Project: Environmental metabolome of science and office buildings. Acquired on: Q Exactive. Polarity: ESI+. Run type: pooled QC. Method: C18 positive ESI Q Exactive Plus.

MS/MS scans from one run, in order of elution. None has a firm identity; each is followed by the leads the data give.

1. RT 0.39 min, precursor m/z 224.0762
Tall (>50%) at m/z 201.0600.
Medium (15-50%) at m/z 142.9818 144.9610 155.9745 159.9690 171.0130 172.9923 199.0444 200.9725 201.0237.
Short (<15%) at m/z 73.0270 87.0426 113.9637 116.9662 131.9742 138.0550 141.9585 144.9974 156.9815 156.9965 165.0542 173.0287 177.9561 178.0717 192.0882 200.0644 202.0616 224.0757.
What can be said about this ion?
Tentative composition C7H14NO7+. This ion alone may not settle the call. Much of the strong signal is not assigned to this ion.

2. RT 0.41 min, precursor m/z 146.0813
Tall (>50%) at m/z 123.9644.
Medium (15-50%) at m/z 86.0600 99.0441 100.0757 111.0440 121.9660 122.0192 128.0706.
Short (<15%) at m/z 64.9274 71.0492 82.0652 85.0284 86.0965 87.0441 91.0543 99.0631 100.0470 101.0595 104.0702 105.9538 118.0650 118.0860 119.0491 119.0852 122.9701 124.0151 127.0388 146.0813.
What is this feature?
C6H12NO3+; most likely C6H11NO3 as [M+H]+. No structure assigned. Much of the strong signal is not assigned to this ion.

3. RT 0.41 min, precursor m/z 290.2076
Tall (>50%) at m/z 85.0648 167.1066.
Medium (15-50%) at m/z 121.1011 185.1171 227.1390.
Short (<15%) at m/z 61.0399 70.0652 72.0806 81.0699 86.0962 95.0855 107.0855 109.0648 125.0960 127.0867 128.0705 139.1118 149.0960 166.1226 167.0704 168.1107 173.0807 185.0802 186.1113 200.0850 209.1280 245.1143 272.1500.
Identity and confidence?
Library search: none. Tentative formulas, best first: C13H28N3O4+ (score 0.37, explains 83%). Fragments with one fitting formula: 166.1226 C10H16NO+, 139.1118 C9H15O+, 125.0960 C8H13O+, 121.1011 C9H13+, 109.0648 C7H9O+, 107.0855 C8H11+, 85.0648 C5H9O+.

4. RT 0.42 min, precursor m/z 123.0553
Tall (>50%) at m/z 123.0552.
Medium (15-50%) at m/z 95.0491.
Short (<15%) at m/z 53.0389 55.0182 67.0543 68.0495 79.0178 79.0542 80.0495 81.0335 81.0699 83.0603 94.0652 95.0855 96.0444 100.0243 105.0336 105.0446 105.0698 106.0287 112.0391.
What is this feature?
The ion is C6H7N2O+.

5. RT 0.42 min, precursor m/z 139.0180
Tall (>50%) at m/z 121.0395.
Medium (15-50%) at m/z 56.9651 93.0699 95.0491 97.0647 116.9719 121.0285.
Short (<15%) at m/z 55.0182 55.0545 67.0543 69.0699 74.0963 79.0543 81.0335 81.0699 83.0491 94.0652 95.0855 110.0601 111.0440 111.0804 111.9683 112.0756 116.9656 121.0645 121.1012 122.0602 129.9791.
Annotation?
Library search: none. No formula scored well.

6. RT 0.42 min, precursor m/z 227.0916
Tall (>50%) at m/z 167.0702 [C9H11O3+ loss of C2H4O2].
Medium (15-50%) at m/z 85.0648 [C5H9O+ loss of C6H6O4] 113.9637 131.9743 149.0597 [C9H9O2+ loss of C2H6O3] 159.9691 177.0545 [C10H9O3+ loss of CH6O2].
Short (<15%) at m/z 69.0700 [C5H9+ loss of C6H6O5] 81.0699 [C6H9+ loss of C5H6O5] 93.0698 [C7H9+ loss of C4H6O5] 95.0855 [C7H11+ loss of C4H4O5] 100.1121 107.0855 [C8H11+ loss of C3H4O5] 109.1012 [C8H13+ loss of C3H2O5] 121.0648 [C8H9O+ loss of C3H6O4] 121.1012 [C9H13+ loss of C2H2O5] 125.0961 [C8H13O+ loss of C3H2O4] 128.9507 137.0599 [C8H9O2+ loss of C3H6O3] 141.9585 146.9613 149.0961 [C10H13O+ loss of CH2O4] 166.1226 167.1064 176.9830 204.9804 209.0810 [C11H13O4+ loss of H2O] 227.0890 [C11H15O5+ precursor].
Best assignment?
The ion is C11H15O5+. This scan alone may not settle the call.

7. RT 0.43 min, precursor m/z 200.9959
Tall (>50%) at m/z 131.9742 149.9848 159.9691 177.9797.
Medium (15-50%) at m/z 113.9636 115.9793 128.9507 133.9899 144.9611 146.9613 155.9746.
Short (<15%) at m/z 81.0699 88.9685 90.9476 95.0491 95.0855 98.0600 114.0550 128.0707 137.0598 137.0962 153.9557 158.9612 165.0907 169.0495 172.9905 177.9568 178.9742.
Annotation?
Reads as inorganic or metal-containing ion.

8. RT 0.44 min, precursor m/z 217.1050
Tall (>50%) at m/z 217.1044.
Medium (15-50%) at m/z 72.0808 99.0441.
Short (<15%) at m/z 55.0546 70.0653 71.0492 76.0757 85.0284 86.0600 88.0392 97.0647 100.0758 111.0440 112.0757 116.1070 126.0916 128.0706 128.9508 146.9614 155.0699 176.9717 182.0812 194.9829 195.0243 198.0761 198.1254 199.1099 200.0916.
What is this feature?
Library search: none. No formula scored well. Fragments with one fitting formula: 155.0699 C8H11O3+, 126.0916 C7H12NO+, 112.0757 C6H10NO+, 111.0440 C6H7O2+, 100.0758 C5H10NO+, 97.0647 C6H9O+, 86.0600 C4H8NO+, 85.0284 C4H5O2+, 76.0757 C3H10NO+, 72.0808 C4H10N+, 70.0653 C4H8N+, 55.0546 C4H7+.

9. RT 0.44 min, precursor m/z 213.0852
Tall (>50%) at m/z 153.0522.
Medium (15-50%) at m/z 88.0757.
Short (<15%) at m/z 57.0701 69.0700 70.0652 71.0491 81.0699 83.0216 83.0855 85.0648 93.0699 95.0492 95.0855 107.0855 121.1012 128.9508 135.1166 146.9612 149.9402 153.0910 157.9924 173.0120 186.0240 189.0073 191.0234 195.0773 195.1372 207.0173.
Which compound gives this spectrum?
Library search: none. No formula scored well. Fragments with one fitting formula: 95.0492 C6H7O+, 88.0757 C4H10NO+, 85.0648 C5H9O+, 83.0855 C6H11+, 81.0699 C6H9+, 71.0491 C4H7O+, 70.0652 C4H8N+, 69.0700 C5H9+, 57.0701 C4H9+.

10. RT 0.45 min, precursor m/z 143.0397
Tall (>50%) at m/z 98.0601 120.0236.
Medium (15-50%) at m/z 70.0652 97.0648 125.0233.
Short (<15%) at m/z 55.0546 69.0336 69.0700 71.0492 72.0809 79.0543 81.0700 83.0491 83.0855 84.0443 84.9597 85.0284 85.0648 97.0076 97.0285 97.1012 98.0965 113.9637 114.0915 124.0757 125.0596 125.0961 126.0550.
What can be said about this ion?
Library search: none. No formula scored well. Fragments with one fitting formula: 98.0601 C5H8NO+, 97.0648 C6H9O+, 84.0443 C4H6NO+, 83.0491 C5H7O+, 81.0700 C6H9+, 79.0543 C6H7+, 71.0492 C4H7O+, 70.0652 C4H8N+, 69.0700 C5H9+.

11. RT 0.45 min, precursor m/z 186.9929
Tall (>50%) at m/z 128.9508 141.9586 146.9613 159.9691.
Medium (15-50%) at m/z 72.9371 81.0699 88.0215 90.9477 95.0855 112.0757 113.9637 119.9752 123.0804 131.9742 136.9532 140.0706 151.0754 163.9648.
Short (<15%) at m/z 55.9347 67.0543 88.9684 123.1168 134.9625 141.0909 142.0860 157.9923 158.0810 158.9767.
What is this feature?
Reads as inorganic or metal-containing ion.

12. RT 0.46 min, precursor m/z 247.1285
Tall (>50%) at m/z 72.0808 [C4H10N+ loss of C6H9NO5] 112.0757 [C6H10NO+ loss of C4H9NO4] 118.0863 [C5H12NO2+ loss of C5H7NO3] 169.0859 [C9H13O3+ loss of CH6N2O2].
Medium (15-50%) at m/z 69.0700 [C5H9+ loss of C5H10N2O5] 84.0444 [C4H6NO+ loss of C6H13NO4] 124.0870 130.0499 [C5H8NO3+ loss of C5H11NO2] 184.0969 [C9H14NO3+ loss of CH5NO2] 224.9274 230.1023 [C10H16NO5+ loss of NH3].
Short (<15%) at m/z 61.0399 67.0544 [C5H7+ loss of C5H12N2O5] 84.0809 [C5H10N+ loss of C5H9NO5] 95.0491 [C6H7O+ loss of C4H12N2O4] 95.0858 [C7H11+ loss of C3H8N2O5] 99.0441 [C5H7O2+ loss of C5H12N2O3] 102.0551 [C4H8NO2+ loss of C6H11NO3] 103.0390 [C4H7O3+ loss of C6H12N2O2] 113.0600 [C6H9O2+ loss of C4H10N2O3] 114.0913 [C6H12NO+ loss of C4H7NO4] 138.0549 [C7H8NO2+ loss of C3H11NO3] 176.1184 186.1123 [C9H16NO3+ loss of CH3NO2] 193.0294 204.1231 [C9H18NO4+ loss of HNCO] 212.0914 [C10H14NO4+ loss of H2O + NH3] 229.1191 [C10H17N2O4+ loss of H2O].
Best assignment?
C10H19N2O5+; most likely C10H18N2O5 as [M+H]+. No structure assigned. Likely class: Carboxylic acids and derivatives. This scan alone may not settle the call.
Possible structures for C10H18N2O5 [M+H]+ (probability): gamma-glutamylvaline, CC(C)C(NC(=O)CCC(N)C(=O)O)C(=O)O, p=0.17 | 2-amino-5-[[(1S)-1-carboxybutyl]amino]-5-oxopentanoic acid, CCCC(NC(=O)CCC(N)C(=O)O)C(=O)O, p=0.10 | H-glu-val-oh, CC(C)C(NC(=O)C(N)CCC(=O)O)C(=O)O, p=0.04 | other, p=0.69

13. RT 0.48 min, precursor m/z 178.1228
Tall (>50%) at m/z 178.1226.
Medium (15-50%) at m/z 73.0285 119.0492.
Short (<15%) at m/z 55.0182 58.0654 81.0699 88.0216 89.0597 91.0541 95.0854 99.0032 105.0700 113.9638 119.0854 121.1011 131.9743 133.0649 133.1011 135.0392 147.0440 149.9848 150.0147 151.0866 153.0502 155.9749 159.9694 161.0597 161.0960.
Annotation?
The ion is C11H16NO+.

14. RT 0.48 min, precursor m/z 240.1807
Tall (>50%) at m/z 195.1228 [C8H19O5+ loss of C2H7N].
Medium (15-50%) at m/z 89.0597 [C4H9O2+ loss of C6H17NO3] 133.0859.
Short (<15%) at m/z 57.0702 81.0699 95.0855 107.0703 [C4H11O3+ (piece *OCCOCCO)] 109.1012 151.0965 [C6H15O4+ (piece *OCCOCCOCCO)] 177.1124 [C8H17O4+ loss of C2H9NO] 196.1259.
What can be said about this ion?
[M+NH4]+ of C10H22O5, probably 3,6,9,12-Tetraoxatetradecan-1-ol, CCOCCOCCOCCOCCO. Likely class: Organooxygen compounds.
Possible structures for C10H22O5 [M+NH4]+ (probability): 3,6,9,12-Tetraoxatetradecan-1-ol, CCOCCOCCOCCOCCO, p=0.72 | other, p=0.28

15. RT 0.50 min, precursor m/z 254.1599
Tall (>50%) at m/z 87.0441 [C4H7O2+ loss of C6H17NO4] 95.0854 [C7H11+ loss of C3H13NO6] 163.0964 [C7H15O4+ loss of C3H9NO2] 209.1021 [C8H17O6+ loss of C2H7N].
Medium (15-50%) at m/z 57.0702 [C4H9+ loss of C6H15NO6] 67.0544 [C5H7+ loss of C5H17NO6] 69.0699 [C5H9+ loss of C5H15NO6] 71.0856 [C5H11+ loss of C5H13NO6] 81.0699 [C6H9+ loss of C4H15NO6] 83.0855 [C6H11+ loss of C4H13NO6] 89.0598 [C4H9O2+ loss of C6H15NO4] 93.0699 [C7H9+ loss of C3H15NO6] 97.0650 [C6H9O+ loss of C4H15NO5] 97.1012 [C7H13+ loss of C3H11NO6] 103.0389 [C4H7O3+ loss of C6H17NO3] 106.0500 [C3H8NO3+ loss of C7H16O3] 107.0854 [C8H11+ loss of C2H13NO6] 109.1012 [C8H13+ loss of C2H11NO6] 111.1167 [C8H15+ loss of C2H9NO6] 121.1010 [C9H13+ loss of CH11NO6] 123.1168 [C9H15+ loss of CH9NO6] 125.0956 [C8H13O+ loss of C2H11NO5] 135.1164 139.0500 149.1321 162.0910 191.0928 231.0354.
What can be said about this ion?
Tentative composition C10H24NO6+.

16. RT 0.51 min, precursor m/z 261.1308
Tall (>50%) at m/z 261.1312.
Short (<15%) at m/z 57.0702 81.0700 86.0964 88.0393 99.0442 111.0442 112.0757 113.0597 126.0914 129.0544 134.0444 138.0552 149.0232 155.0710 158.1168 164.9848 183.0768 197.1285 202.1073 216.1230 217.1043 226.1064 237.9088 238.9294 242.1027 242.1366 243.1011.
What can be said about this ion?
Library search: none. No formula scored well. Fragments with one fitting formula: 138.0552 C7H8NO2+, 126.0914 C7H12NO+, 112.0757 C6H10NO+, 88.0393 C3H6NO2+, 86.0964 C5H12N+, 81.0700 C6H9+, 57.0702 C4H9+.

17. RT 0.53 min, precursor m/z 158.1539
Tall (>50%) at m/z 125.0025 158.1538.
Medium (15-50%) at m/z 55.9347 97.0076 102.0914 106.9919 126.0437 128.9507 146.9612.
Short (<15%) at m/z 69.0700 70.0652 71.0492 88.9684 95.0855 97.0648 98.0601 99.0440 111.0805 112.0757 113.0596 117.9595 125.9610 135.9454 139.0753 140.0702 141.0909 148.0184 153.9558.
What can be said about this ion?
Tentative composition C9H20NO+. Much of the strong signal is not assigned to this ion.

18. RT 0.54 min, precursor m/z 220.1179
Tall (>50%) at m/z 60.0447 [C2H6NO+ loss of C7H12O4] 90.0550 [C3H8NO2+ loss of C6H10O3] 176.1183.
Medium (15-50%) at m/z 86.0964 [C5H12N+ loss of C4H6O5] 87.0441 [C4H7O2+ loss of C5H11NO3] 95.0603 113.0597 [C6H9O2+ loss of C3H9NO3] 125.0597 [C7H9O2+ loss of C2H9NO3] 132.1019 [C6H14NO2+ loss of C3H4O3] 173.1285 184.0970 [C9H14NO3+ loss of 2 H2O] 185.0808 [C9H13O4+ loss of H2O + NH3] 198.0006 202.1076 [C9H16NO4+ loss of H2O] 220.1159 [C9H18NO5+ precursor].
Short (<15%) at m/z 57.0702 [C4H9+ loss of C5H9NO5] 69.0701 [C5H9+ loss of C4H9NO5] 82.0651 [C5H8N+ loss of C4H10O5] 90.9765 94.0650 [C6H8N+ loss of C3H10O5] 107.0853 [C8H11+ loss of CH7NO5] 116.0341 [C4H6NO3+ loss of C5H12O2] 124.0760 [C7H10NO+ loss of C2H8O4] 139.0753 [C8H11O2+ loss of CH7NO3] 167.0699 [C9H11O3+ loss of 2 H2O + NH3] 174.9851 175.0872 193.0658.
What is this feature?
The ion is C9H18NO5+.

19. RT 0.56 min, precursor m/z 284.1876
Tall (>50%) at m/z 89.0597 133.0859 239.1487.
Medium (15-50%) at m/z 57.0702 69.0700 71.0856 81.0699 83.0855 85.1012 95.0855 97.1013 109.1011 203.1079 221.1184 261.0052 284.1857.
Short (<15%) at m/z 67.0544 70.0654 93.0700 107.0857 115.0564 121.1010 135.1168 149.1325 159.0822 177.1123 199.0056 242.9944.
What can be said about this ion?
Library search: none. No formula scored well. Fragments with one fitting formula: 149.1325 C11H17+, 135.1168 C10H15+, 133.0859 C6H13O3+, 121.1010 C9H13+, 109.1011 C8H13+, 107.0857 C8H11+, 97.1013 C7H13+, 95.0855 C7H11+, 93.0700 C7H9+, 89.0597 C4H9O2+, 85.1012 C6H13+, 83.0855 C6H11+, 81.0699 C6H9+, 71.0856 C5H11+, 70.0654 C4H8N+, 69.0700 C5H9+, 67.0544 C5H7+, 57.0702 C4H9+.
